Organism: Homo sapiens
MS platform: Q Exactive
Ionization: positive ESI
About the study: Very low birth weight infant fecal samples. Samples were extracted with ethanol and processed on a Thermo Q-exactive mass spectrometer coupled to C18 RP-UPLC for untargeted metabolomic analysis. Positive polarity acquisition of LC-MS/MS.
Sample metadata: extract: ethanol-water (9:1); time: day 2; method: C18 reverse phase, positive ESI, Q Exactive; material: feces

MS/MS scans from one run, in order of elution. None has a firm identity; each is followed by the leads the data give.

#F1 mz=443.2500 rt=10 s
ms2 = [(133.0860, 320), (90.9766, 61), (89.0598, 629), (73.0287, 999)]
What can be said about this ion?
Ion C19H39O11+, likely [M+H]+ of C19H38O11; structure open.
Structure candidates for C19H38O11 [M+H]+, most likely first: O=COCCOCCOCCOCCOCCOCCOCCOCCOCCO (in silico): 17% | O=C(O)CCOCCOCCOCCOCCOCCOCCOCCOCCO: 5% | none of these: 78%
Peaks: 133.0860 = C6H13O3+ | 89.0598 = C4H9O2+ | 73.0287 = C3H5O2+

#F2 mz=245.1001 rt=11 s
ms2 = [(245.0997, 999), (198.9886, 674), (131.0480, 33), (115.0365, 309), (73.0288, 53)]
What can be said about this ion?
Ion C9H18NaO6+, likely [M+Na]+ of C9H18O6; structure open.

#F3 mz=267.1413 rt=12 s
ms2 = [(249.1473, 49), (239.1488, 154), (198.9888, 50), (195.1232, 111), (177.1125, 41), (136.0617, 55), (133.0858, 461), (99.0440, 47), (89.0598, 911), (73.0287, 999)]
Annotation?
Fragments with one fitting formula: 89.0598 C4H9O2+, 73.0287 C3H5O2+. No formula scored well. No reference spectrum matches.

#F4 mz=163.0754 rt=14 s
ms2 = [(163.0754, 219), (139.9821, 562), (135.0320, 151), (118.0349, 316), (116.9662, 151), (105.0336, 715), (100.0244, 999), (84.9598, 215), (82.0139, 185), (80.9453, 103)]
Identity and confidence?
Best ion formula, uncertain: C10H11O2+. Some main peaks are unassigned, so the spectrum may be mixed.

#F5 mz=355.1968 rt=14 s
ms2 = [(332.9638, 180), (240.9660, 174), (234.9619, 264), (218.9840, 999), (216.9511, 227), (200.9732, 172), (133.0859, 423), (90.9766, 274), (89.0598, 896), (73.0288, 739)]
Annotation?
Ion formula C15H31O9+; adduct and structure open. A better scan would help confirm this. Some main peaks are unassigned, so the spectrum may be mixed.

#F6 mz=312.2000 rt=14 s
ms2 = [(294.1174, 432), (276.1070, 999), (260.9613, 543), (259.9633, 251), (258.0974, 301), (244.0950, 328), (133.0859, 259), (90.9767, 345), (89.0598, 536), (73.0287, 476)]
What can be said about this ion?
Fragments with one fitting formula: 89.0598 C4H9O2+, 73.0287 C3H5O2+. No formula scored well. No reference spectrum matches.

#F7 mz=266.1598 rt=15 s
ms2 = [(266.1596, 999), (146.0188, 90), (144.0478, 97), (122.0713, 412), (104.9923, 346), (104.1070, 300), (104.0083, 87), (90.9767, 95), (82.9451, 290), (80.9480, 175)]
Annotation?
Best ion formula, uncertain: C11H24NO6+. A better scan would help confirm this.

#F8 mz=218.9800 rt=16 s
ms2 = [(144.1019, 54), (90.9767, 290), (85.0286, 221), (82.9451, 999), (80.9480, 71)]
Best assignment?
Reads as inorganic or metal-containing ion. A better scan would help confirm this.

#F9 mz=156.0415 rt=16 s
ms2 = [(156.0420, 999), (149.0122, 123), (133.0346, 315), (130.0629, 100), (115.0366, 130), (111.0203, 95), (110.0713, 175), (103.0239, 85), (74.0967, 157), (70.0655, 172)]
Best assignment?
Best ion formula, uncertain: C3H11NO4P+. The call may need more than this one scan. Some main peaks are unassigned, so the spectrum may be mixed.

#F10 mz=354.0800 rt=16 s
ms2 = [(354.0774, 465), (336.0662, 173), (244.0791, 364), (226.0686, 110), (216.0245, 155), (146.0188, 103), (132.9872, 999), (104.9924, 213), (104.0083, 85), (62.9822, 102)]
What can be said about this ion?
No formula scored well. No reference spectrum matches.

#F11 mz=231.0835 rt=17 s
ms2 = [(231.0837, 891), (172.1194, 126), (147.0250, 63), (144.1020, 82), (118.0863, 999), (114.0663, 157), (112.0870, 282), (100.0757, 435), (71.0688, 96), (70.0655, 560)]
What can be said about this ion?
No formula scored well. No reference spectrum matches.

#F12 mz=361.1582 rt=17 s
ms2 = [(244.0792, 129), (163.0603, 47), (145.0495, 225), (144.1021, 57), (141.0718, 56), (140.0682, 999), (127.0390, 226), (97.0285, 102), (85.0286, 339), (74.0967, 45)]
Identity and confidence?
Fragments with one fitting formula: 85.0286 C4H5O2+. Formula candidates: C13H26N2NaO8+, score 0.15. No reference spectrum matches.

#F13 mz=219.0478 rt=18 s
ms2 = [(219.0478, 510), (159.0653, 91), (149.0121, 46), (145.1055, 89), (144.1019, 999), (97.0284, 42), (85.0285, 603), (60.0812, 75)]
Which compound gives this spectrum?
Best ion formula, uncertain: C6H12NaO7+. A better scan would help confirm this.

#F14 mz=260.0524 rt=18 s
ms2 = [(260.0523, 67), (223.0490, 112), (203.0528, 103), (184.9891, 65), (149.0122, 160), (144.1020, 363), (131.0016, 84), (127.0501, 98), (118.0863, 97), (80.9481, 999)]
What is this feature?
Best ion formula, uncertain: C6H15NO8P+. A better scan would help confirm this. Some main peaks are unassigned, so the spectrum may be mixed.

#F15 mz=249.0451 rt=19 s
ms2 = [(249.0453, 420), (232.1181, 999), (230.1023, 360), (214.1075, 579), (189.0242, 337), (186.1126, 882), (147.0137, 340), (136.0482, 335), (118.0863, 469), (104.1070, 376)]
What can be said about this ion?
Neutral losses: C2H4O2 to 189.0242. No formula scored well. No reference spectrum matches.

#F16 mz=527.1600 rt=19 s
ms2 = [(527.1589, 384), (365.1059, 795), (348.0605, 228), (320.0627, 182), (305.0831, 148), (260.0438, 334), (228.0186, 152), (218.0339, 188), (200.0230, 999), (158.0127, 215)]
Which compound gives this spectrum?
Ion formula C18H32NaO16+; adduct and structure open. Class: Organooxygen compounds. A better scan would help confirm this.
Peaks: 527.1589 = C18H32NaO16+ precursor | 365.1059 = C12H22NaO11+ | 305.0831 = C10H18NaO9+

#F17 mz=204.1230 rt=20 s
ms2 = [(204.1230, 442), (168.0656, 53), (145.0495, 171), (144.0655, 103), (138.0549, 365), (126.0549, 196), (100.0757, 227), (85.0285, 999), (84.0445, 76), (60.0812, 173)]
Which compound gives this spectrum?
Tentatively Acetylcarnitine, CC(=O)OC(CC(=O)O)C[N+](C)(C)C or a related isomer (C9H18NO4, [M]+). Class: Fatty Acyls.
Structure candidates for C9H18NO4 [M+H]+, most likely first: Acetylcarnitine, CC(=O)OC(CC(=O)O)C[N+](C)(C)C: 30% | none of these: 70%
Peaks: 204.1230 = C9H18NO4+ precursor | 145.0495 = C6H9O4+ (C3H9N lost) | 144.0655 = C6H10NO3+ (C3H8O lost) | 138.0549 = C7H8NO2+ (C2H10O2 lost) | 126.0549 = C6H8NO2+ (C3H10O2 lost) | 100.0757 = C5H10NO+ | 85.0285 = C4H5O2+ | 84.0445 = C4H6NO+ | 60.0812 = C3H10N+

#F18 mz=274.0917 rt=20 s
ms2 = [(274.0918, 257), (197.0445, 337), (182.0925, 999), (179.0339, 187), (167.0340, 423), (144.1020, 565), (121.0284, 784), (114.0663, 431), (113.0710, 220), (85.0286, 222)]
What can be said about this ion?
Ion formula C11H16NO7+; adduct and structure open. A better scan would help confirm this.
Peaks: 274.0918 = C11H16NO7+ precursor | 197.0445 = C9H9O5+ (C2H7NO2 lost) | 179.0339 = C9H7O4+ (C2H9NO3 lost) | 167.0340 = C8H7O4+ | 144.1020 = C7H14NO2+ | 121.0284 = C7H5O2+ | 85.0286 = C4H5O2+

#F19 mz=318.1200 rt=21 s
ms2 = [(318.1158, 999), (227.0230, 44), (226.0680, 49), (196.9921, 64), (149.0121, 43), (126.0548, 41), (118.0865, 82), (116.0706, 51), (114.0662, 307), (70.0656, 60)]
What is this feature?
Fragments with one fitting formula: 118.0865 C5H12NO2+, 116.0706 C5H10NO2+, 70.0656 C4H8N+. No formula scored well. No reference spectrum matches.

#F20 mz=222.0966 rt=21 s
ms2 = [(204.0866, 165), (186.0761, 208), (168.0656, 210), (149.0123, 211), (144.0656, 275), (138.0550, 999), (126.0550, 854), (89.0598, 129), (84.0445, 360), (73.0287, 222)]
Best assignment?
[M+H]+ of C8H15NO6; probably N-acetylglucosamine, CC(=O)NC1C(O)OC(CO)C(O)C1O or a near isomer. Class: Organooxygen compounds.
Peaks: 204.0866 = C8H14NO5+ (H2O lost) | 186.0761 = C8H12NO4+ (2 H2O lost) | 168.0656 = C8H10NO3+ (3 H2O lost) | 144.0656 = C6H10NO3+ (C2H6O3 lost) | 138.0550 = C7H8NO2+ (CH8O4 lost) | 126.0550 = C6H8NO2+ (C2H8O4 lost) | 89.0598 = C4H9O2+ | 84.0445 = C4H6NO+ | 73.0287 = C3H5O2+

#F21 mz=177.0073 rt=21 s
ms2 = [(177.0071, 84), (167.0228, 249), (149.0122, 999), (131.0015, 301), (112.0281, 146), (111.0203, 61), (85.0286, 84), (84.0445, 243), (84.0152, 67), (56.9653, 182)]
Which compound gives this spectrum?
Reads as metal adduct ion.

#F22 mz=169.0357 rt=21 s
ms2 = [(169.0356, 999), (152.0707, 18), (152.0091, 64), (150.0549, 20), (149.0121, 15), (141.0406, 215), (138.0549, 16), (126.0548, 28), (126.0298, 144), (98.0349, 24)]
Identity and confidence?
[M+H]+ of C5H4N4O3; best candidate, uncertain: Uric acid, O=c1[nH]c(=O)c2[nH]c(O)nc2[nH]1. A better scan would help confirm this.
Structure candidates for C5H4N4O3 [M+H]+, most likely first: Uric acid, O=c1[nH]c(=O)c2[nH]c(O)nc2[nH]1: 52% | 2,4-dihydro-1H-pyrazolo[4,3-d]pyrimidine-3,5,7-trione, O=c1[nH]c(=O)c2[nH][nH]c(=O)c2[nH]1: 4% | none of these: 44%
Peaks: 169.0356 = C5H5N4O3+ precursor | 141.0406 = C4H5N4O2+ (CO lost) | 126.0298 = C4H4N3O2+ (HNCO lost) | 98.0349 = C3H4N3O+ (C2HNO2 lost)

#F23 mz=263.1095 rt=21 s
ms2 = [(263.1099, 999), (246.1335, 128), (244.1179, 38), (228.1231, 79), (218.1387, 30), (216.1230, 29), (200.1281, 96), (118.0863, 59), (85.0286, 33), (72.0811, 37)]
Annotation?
Fragments with one fitting formula: 118.0863 C5H12NO2+, 85.0286 C4H5O2+. No formula scored well. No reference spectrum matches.

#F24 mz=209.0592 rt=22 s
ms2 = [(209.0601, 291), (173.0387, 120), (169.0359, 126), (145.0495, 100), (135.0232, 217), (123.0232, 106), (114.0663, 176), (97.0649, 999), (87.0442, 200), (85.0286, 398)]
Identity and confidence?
Neutral losses: 2 H2O to 173.0387. Fragments with one fitting formula: 87.0442 C4H7O2+, 85.0286 C4H5O2+. Formula candidates: C14H9O2+, score 0.55; C6H13N2O4S+, score 0.45. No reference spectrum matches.

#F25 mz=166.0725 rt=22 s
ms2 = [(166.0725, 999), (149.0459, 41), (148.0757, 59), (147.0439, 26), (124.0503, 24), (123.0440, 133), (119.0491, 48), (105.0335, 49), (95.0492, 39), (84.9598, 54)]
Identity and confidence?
Best ion formula, uncertain: C6H8N5O+. This ion alone may not settle the call.

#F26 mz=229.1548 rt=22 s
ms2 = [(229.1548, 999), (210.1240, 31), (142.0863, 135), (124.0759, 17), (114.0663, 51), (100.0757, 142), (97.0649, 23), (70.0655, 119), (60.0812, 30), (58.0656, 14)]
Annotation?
[M]+ of C11H21N2O3; best candidate, uncertain: Tmap, CC(C(=O)N1CCCC1C(=O)[O-])[N+](C)(C)C. Class: Carboxylic acids and derivatives.
Structure candidates for C11H20N2O3 [M]+, most likely first: Tmap, CC(C(=O)N1CCCC1C(=O)[O-])[N+](C)(C)C: 65% | none of these: 35%
Peaks: 229.1548 = C11H21N2O3+ precursor | 142.0863 = C7H12NO2+ (C4H9NO lost) | 124.0759 = C7H10NO+ | 100.0757 = C5H10NO+ | 97.0649 = C6H9O+ | 70.0655 = C4H8N+ | 60.0812 = C3H10N+ | 58.0656 = C3H8N+

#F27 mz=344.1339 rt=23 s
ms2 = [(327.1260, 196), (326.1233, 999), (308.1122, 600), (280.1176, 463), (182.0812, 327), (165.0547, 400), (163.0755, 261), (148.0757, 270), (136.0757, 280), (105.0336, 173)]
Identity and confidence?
[M+H]+ of C15H21NO8; probably N-Fructosyl tyrosine, O=C(O)C(Cc1ccc(O)cc1)NCC1(O)OC(CO)C(O)C1O or a near isomer. Class: Carboxylic acids and derivatives.
Structure candidates for C15H21NO8 [M+H]+, most likely first: N-(1-deoxy-fructopyranos-1-yl)-tyrosine betaine, O=C(O)C(Cc1ccc(O)cc1)NCC1(O)OCC(O)C(O)C1O: 18% | N-Fructosyl tyrosine, O=C(O)C(Cc1ccc(O)cc1)NCC1(O)OC(CO)C(O)C1O: 17% | O=C(O)C(Cc1ccc(O)cc1)NCC(=O)C(O)C(O)C(O)CO: 3% | none of these: 62%
Peaks: 326.1233 = C15H20NO7+ (H2O lost) | 308.1122 = C15H18NO6+ (2 H2O lost) | 280.1176 = C14H18NO5+ (CH2O2 + H2O lost) | 182.0812 = C9H12NO3+ | 165.0547 = C9H9O3+ | 163.0755 = C10H11O2+ | 148.0757 = C9H10NO+ | 136.0757 = C8H10NO+ | 105.0336 = C7H5O+

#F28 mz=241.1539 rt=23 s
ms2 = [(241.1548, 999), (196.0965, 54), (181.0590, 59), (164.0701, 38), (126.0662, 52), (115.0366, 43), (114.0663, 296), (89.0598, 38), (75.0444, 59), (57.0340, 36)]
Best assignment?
Best ion formula, uncertain: C12H21N2O3+. A better scan would help confirm this.

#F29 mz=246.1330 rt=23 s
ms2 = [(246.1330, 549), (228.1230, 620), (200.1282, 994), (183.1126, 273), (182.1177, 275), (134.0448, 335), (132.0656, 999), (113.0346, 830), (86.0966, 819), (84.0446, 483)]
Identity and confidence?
Ion C11H20NO5+, likely [M+H]+ of C11H19NO5; structure open. Class: Carboxylic acids and derivatives.
Peaks: 246.1330 = C11H20NO5+ precursor | 228.1230 = C11H18NO4+ (H2O lost) | 200.1282 = C10H18NO3+ (CH2O2 lost) | 182.1177 = C10H16NO2+ (CH2O2 + H2O lost) | 134.0448 = C4H8NO4+ | 132.0656 = C5H10NO3+ | 86.0966 = C5H12N+ | 84.0446 = C4H6NO+

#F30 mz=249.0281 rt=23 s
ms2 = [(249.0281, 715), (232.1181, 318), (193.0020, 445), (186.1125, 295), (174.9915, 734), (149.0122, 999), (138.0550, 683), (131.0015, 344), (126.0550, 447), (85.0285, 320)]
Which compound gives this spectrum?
Fragments with one fitting formula: 85.0285 C4H5O2+. No formula scored well. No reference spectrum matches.

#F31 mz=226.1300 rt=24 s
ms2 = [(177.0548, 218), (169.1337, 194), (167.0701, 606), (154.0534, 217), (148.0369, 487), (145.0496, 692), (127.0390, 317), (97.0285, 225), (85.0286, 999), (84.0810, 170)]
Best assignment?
Ion C8H20NO6+, likely [M+NH4]+ of C8H16O6; structure open.
Structure candidates for C8H16O6 [M+NH4]+, most likely first: Eleutheroside C, CCOC1OC(CO)C(O)C(O)C1O: 49% | none of these: 51%
Peaks: 145.0496 = C6H9O4+ (C2H11NO2 lost) | 127.0390 = C6H7O3+ (C2H13NO3 lost) | 97.0285 = C5H5O2+ | 85.0286 = C4H5O2+

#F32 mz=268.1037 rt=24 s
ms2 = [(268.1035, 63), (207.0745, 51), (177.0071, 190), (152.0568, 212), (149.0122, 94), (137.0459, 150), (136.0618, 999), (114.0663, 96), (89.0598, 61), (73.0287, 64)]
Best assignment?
[M+H]+ of C10H13N5O4; best candidate, uncertain: Adenosine, Nc1ncnc2c1ncn2C1OC(CO)C(O)C1O. Class: Purine nucleosides.
Structure candidates for C10H13N5O4 [M+H]+, most likely first: Adenosine, Nc1ncnc2c1ncn2C1OC(CO)C(O)C1O: 64% | none of these: 36%
Peaks: 268.1035 = C10H14N5O4+ precursor | 152.0568 = C5H6N5O+ | 137.0459 = C5H5N4O+ | 136.0618 = C5H6N5+ | 114.0663 = C4H8N3O+ | 89.0598 = C4H9O2+ | 73.0287 = C3H5O2+

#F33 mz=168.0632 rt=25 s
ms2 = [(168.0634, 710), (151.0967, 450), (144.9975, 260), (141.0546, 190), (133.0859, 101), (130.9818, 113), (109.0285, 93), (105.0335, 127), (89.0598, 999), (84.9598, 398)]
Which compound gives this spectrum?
Fragments with one fitting formula: 89.0598 C4H9O2+. No formula scored well. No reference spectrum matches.

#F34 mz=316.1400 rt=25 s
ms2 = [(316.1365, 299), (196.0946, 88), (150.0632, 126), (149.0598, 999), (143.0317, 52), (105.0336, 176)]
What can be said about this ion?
No formula scored well. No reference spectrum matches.
